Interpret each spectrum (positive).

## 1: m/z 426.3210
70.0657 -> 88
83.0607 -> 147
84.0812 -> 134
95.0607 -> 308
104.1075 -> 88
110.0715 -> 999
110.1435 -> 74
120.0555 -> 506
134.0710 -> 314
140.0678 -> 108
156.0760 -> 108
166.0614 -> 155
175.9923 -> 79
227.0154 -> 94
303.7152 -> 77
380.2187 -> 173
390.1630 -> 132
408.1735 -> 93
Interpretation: By mass alone: 104.1075 C5H14NO+, 95.0607 C5H7N2+, 84.0812 C5H10N+, 83.0607 C4H7N2+, 70.0657 C4H8N+. RT 2.9 min.

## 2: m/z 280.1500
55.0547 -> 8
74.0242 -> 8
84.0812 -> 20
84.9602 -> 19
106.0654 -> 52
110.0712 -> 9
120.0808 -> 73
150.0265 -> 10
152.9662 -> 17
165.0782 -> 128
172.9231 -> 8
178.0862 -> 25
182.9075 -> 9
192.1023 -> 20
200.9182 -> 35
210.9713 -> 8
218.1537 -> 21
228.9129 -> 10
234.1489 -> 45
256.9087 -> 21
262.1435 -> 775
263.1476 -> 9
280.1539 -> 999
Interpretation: Reads as inorganic or metal-containing ion. This scan alone may not settle the call. RT 2.9 min.

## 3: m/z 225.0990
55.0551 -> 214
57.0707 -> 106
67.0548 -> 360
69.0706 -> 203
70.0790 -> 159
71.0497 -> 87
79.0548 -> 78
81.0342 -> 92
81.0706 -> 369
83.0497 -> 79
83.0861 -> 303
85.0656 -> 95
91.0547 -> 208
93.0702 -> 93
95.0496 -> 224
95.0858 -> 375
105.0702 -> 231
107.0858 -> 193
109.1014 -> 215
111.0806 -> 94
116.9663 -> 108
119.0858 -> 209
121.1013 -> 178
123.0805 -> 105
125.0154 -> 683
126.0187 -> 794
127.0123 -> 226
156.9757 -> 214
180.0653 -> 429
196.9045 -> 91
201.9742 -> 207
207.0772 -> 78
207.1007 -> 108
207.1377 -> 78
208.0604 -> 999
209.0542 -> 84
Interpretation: By mass alone: 126.0187 C5H4NO3+, 121.1013 C9H13+, 119.0858 C9H11+, 109.1014 C8H13+, 107.0858 C8H11+, 105.0702 C8H9+, 95.0858 C7H11+, 93.0702 C7H9+, 91.0547 C7H7+, 83.0861 C6H11+, 81.0706 C6H9+, 79.0548 C6H7+, 69.0706 C5H9+, 67.0548 C5H7+, 57.0707 C4H9+, 55.0551 C4H7+. RT 3.0 min.

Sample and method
Source: Papio
Acquired on: Q Exactive
Preparation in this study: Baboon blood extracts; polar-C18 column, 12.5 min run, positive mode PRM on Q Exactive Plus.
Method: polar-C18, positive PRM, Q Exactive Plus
Material: blood
Dataset: Massive UTEP BB Pos PRM 04192019
